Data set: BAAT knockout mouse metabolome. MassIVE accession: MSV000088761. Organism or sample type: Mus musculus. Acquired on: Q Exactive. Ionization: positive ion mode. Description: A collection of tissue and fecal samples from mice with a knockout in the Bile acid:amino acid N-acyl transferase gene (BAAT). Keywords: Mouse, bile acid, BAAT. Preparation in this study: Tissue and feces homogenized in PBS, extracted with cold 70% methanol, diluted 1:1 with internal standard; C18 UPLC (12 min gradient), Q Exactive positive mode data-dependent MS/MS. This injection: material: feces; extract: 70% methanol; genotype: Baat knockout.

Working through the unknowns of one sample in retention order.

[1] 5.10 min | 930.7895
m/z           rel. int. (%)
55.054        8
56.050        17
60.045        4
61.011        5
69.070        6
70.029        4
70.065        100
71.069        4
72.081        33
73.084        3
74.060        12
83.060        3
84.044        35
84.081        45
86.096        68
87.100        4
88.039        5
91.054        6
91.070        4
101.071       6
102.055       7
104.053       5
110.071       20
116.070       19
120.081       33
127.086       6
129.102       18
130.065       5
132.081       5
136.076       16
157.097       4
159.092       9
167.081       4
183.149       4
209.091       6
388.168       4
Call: Fragments with one fitting formula: 159.092 C10H11N2+, 136.076 C8H10NO+, 132.081 C9H10N+, 130.065 C9H8N+, 129.102 C6H13N2O+, 127.086 C6H11N2O+, 120.081 C8H10N+, 116.070 C5H10NO2+, 110.071 C5H8N3+, 102.055 C4H8NO2+, 101.071 C4H9N2O+, 91.054 C7H7+, 86.096 C5H12N+, 84.081 C5H10N+, 84.044 C4H6NO+, 74.060 C3H8NO+, 72.081 C4H10N+, 70.065 C4H8N+, 69.070 C5H9+, 56.050 C3H6N+, 55.054 C4H7+.

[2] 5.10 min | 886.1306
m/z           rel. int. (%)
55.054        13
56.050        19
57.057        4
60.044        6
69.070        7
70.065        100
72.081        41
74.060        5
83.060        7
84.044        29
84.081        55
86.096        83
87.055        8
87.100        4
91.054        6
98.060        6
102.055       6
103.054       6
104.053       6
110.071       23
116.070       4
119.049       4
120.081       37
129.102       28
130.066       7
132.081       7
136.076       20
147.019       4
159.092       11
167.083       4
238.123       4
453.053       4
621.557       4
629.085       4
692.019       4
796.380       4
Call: Fragments with one fitting formula: 159.092 C10H11N2+, 136.076 C8H10NO+, 132.081 C9H10N+, 130.066 C9H8N+, 129.102 C6H13N2O+, 120.081 C8H10N+, 110.071 C5H8N3+, 103.054 C8H7+, 102.055 C4H8NO2+, 98.060 C5H8NO+, 91.054 C7H7+, 87.055 C3H7N2O+, 86.096 C5H12N+, 84.081 C5H10N+, 84.044 C4H6NO+, 83.060 C4H7N2+, 74.060 C3H8NO+, 72.081 C4H10N+, 70.065 C4H8N+, 69.070 C5H9+, 60.044 C2H6NO+, 56.050 C3H6N+, 55.054 C4H7+.

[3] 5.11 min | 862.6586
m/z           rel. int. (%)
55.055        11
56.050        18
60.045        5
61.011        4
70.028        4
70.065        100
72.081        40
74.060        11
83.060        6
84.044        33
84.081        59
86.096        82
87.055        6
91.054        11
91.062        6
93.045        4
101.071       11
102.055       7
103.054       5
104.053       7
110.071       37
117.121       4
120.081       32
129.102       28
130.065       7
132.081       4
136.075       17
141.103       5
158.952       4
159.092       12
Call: Fragments with one fitting formula: 159.092 C10H11N2+, 136.075 C8H10NO+, 130.065 C9H8N+, 129.102 C6H13N2O+, 120.081 C8H10N+, 110.071 C5H8N3+, 102.055 C4H8NO2+, 101.071 C4H9N2O+, 91.054 C7H7+, 87.055 C3H7N2O+, 86.096 C5H12N+, 84.081 C5H10N+, 84.044 C4H6NO+, 83.060 C4H7N2+, 74.060 C3H8NO+, 72.081 C4H10N+, 70.065 C4H8N+, 60.045 C2H6NO+, 56.050 C3H6N+, 55.055 C4H7+.

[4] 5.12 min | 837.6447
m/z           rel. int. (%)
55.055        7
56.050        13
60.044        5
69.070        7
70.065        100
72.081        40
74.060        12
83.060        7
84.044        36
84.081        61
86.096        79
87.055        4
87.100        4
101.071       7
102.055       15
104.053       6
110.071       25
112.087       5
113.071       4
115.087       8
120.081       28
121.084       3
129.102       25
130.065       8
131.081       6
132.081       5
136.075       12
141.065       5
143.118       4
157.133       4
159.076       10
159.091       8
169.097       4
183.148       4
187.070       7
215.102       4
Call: Fragments with one fitting formula: 159.076 C6H11N2O3+, 136.075 C8H10NO+, 132.081 C9H10N+, 130.065 C9H8N+, 129.102 C6H13N2O+, 120.081 C8H10N+, 115.087 C5H11N2O+, 112.087 C5H10N3+, 110.071 C5H8N3+, 102.055 C4H8NO2+, 101.071 C4H9N2O+, 86.096 C5H12N+, 84.081 C5H10N+, 84.044 C4H6NO+, 83.060 C4H7N2+, 74.060 C3H8NO+, 72.081 C4H10N+, 70.065 C4H8N+, 69.070 C5H9+, 60.044 C2H6NO+, 56.050 C3H6N+, 55.055 C4H7+.

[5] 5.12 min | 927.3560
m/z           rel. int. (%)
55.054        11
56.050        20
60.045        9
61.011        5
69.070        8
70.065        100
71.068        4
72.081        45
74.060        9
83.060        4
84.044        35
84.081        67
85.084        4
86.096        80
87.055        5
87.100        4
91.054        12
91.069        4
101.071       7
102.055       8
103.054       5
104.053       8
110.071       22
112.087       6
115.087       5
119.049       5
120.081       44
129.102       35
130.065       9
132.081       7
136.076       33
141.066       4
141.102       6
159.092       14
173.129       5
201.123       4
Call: Fragments with one fitting formula: 159.092 C10H11N2+, 141.102 C7H13N2O+, 136.076 C8H10NO+, 132.081 C9H10N+, 130.065 C9H8N+, 129.102 C6H13N2O+, 120.081 C8H10N+, 115.087 C5H11N2O+, 112.087 C5H10N3+, 110.071 C5H8N3+, 102.055 C4H8NO2+, 101.071 C4H9N2O+, 91.054 C7H7+, 87.055 C3H7N2O+, 86.096 C5H12N+, 84.081 C5H10N+, 84.044 C4H6NO+, 74.060 C3H8NO+, 72.081 C4H10N+, 70.065 C4H8N+, 69.070 C5H9+, 60.045 C2H6NO+, 56.050 C3H6N+, 55.054 C4H7+.

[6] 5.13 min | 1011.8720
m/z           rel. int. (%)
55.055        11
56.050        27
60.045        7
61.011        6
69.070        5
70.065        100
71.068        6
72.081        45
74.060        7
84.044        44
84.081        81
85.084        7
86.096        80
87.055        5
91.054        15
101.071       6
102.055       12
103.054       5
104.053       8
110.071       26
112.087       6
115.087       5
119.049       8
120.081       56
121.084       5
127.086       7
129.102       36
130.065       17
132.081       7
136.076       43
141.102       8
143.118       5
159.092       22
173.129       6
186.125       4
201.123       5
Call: Fragments with one fitting formula: 173.129 C8H17N2O2+, 159.092 C10H11N2+, 143.118 C7H15N2O+, 141.102 C7H13N2O+, 136.076 C8H10NO+, 132.081 C9H10N+, 130.065 C9H8N+, 129.102 C6H13N2O+, 127.086 C6H11N2O+, 120.081 C8H10N+, 115.087 C5H11N2O+, 112.087 C5H10N3+, 110.071 C5H8N3+, 102.055 C4H8NO2+, 101.071 C4H9N2O+, 91.054 C7H7+, 87.055 C3H7N2O+, 86.096 C5H12N+, 84.081 C5H10N+, 84.044 C4H6NO+, 74.060 C3H8NO+, 72.081 C4H10N+, 70.065 C4H8N+, 69.070 C5H9+, 60.045 C2H6NO+, 56.050 C3H6N+, 55.055 C4H7+.

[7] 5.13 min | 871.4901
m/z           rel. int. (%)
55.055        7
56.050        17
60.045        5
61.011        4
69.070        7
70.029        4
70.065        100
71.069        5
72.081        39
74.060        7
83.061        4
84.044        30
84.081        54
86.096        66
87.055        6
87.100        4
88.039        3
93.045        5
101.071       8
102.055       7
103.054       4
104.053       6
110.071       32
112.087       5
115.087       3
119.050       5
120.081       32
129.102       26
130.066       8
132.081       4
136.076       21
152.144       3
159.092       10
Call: Fragments with one fitting formula: 159.092 C10H11N2+, 136.076 C8H10NO+, 129.102 C6H13N2O+, 120.081 C8H10N+, 110.071 C5H8N3+, 102.055 C4H8NO2+, 101.071 C4H9N2O+, 87.055 C3H7N2O+, 86.096 C5H12N+, 84.081 C5H10N+, 84.044 C4H6NO+, 74.060 C3H8NO+, 72.081 C4H10N+, 70.065 C4H8N+, 69.070 C5H9+, 56.050 C3H6N+, 55.055 C4H7+.

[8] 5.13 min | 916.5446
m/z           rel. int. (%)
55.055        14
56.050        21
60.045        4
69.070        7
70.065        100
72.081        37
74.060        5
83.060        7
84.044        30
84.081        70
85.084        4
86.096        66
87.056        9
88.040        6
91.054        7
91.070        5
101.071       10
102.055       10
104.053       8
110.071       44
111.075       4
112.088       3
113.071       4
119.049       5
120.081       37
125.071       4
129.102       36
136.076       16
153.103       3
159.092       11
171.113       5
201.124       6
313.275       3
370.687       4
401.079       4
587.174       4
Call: Fragments with one fitting formula: 171.113 C8H15N2O2+, 159.092 C10H11N2+, 136.076 C8H10NO+, 129.102 C6H13N2O+, 120.081 C8H10N+, 110.071 C5H8N3+, 102.055 C4H8NO2+, 101.071 C4H9N2O+, 91.054 C7H7+, 88.040 C3H6NO2+, 87.056 C3H7N2O+, 86.096 C5H12N+, 84.081 C5H10N+, 84.044 C4H6NO+, 83.060 C4H7N2+, 72.081 C4H10N+, 70.065 C4H8N+, 69.070 C5H9+, 56.050 C3H6N+, 55.055 C4H7+.

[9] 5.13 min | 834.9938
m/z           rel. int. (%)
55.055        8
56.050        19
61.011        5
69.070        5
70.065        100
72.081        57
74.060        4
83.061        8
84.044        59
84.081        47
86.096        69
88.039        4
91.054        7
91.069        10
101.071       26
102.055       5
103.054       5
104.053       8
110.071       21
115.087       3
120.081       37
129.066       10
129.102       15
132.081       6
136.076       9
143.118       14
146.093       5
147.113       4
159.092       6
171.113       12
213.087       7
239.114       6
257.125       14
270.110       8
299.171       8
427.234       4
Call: Fragments with one fitting formula: 171.113 C8H15N2O2+, 159.092 C10H11N2+, 143.118 C7H15N2O+, 132.081 C9H10N+, 129.102 C6H13N2O+, 129.066 C5H9N2O2+, 120.081 C8H10N+, 110.071 C5H8N3+, 103.054 C8H7+, 102.055 C4H8NO2+, 101.071 C4H9N2O+, 91.054 C7H7+, 86.096 C5H12N+, 84.081 C5H10N+, 84.044 C4H6NO+, 83.061 C4H7N2+, 72.081 C4H10N+, 70.065 C4H8N+, 56.050 C3H6N+, 55.055 C4H7+.

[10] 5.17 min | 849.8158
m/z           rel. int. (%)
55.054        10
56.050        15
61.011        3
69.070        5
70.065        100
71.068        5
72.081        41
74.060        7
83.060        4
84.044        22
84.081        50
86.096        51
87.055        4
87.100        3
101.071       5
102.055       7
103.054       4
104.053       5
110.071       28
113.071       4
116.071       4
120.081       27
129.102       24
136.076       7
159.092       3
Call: Fragments with one fitting formula: 136.076 C8H10NO+, 129.102 C6H13N2O+, 120.081 C8H10N+, 110.071 C5H8N3+, 102.055 C4H8NO2+, 101.071 C4H9N2O+, 86.096 C5H12N+, 84.081 C5H10N+, 84.044 C4H6NO+, 74.060 C3H8NO+, 72.081 C4H10N+, 70.065 C4H8N+, 69.070 C5H9+, 56.050 C3H6N+, 55.054 C4H7+.

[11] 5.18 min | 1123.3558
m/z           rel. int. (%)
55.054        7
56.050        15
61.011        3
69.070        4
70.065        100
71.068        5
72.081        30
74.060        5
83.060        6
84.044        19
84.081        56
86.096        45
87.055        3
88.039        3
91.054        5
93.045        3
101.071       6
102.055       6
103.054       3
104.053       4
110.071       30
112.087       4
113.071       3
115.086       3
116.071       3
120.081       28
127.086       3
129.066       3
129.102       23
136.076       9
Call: Fragments with one fitting formula: 136.076 C8H10NO+, 129.102 C6H13N2O+, 120.081 C8H10N+, 110.071 C5H8N3+, 102.055 C4H8NO2+, 101.071 C4H9N2O+, 86.096 C5H12N+, 84.081 C5H10N+, 84.044 C4H6NO+, 83.060 C4H7N2+, 74.060 C3H8NO+, 72.081 C4H10N+, 70.065 C4H8N+, 56.050 C3H6N+, 55.054 C4H7+.

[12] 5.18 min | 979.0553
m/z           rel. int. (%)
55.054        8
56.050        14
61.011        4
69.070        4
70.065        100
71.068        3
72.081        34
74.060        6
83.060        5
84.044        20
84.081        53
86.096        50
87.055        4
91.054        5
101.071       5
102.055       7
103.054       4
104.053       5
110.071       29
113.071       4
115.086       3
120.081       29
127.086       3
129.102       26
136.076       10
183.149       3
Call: Fragments with one fitting formula: 136.076 C8H10NO+, 129.102 C6H13N2O+, 120.081 C8H10N+, 110.071 C5H8N3+, 102.055 C4H8NO2+, 101.071 C4H9N2O+, 86.096 C5H12N+, 84.081 C5H10N+, 84.044 C4H6NO+, 83.060 C4H7N2+, 74.060 C3H8NO+, 72.081 C4H10N+, 70.065 C4H8N+, 56.050 C3H6N+, 55.054 C4H7+.

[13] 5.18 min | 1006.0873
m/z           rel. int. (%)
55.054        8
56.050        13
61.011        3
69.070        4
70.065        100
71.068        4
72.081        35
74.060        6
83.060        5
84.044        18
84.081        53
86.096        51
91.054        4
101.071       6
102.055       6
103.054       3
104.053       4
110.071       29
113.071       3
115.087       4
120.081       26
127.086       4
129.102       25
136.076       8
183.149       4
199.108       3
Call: Fragments with one fitting formula: 136.076 C8H10NO+, 129.102 C6H13N2O+, 120.081 C8H10N+, 110.071 C5H8N3+, 102.055 C4H8NO2+, 101.071 C4H9N2O+, 86.096 C5H12N+, 84.081 C5H10N+, 84.044 C4H6NO+, 83.060 C4H7N2+, 74.060 C3H8NO+, 72.081 C4H10N+, 70.065 C4H8N+, 56.050 C3H6N+, 55.054 C4H7+.

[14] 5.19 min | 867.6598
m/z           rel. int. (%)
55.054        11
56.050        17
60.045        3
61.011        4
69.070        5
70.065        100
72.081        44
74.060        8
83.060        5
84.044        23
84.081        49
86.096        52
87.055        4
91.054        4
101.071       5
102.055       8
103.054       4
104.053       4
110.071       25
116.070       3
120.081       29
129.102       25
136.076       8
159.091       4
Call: Fragments with one fitting formula: 136.076 C8H10NO+, 129.102 C6H13N2O+, 120.081 C8H10N+, 110.071 C5H8N3+, 102.055 C4H8NO2+, 86.096 C5H12N+, 84.081 C5H10N+, 84.044 C4H6NO+, 83.060 C4H7N2+, 74.060 C3H8NO+, 72.081 C4H10N+, 70.065 C4H8N+, 69.070 C5H9+, 56.050 C3H6N+, 55.054 C4H7+.

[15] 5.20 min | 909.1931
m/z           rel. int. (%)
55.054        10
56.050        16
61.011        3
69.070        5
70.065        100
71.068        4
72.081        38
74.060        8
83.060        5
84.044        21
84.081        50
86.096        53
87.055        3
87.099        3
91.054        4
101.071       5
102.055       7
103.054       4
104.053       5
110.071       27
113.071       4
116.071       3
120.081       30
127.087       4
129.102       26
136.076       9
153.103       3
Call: Fragments with one fitting formula: 136.076 C8H10NO+, 129.102 C6H13N2O+, 120.081 C8H10N+, 110.071 C5H8N3+, 102.055 C4H8NO2+, 101.071 C4H9N2O+, 86.096 C5H12N+, 84.081 C5H10N+, 84.044 C4H6NO+, 74.060 C3H8NO+, 72.081 C4H10N+, 70.065 C4H8N+, 69.070 C5H9+, 56.050 C3H6N+, 55.054 C4H7+.
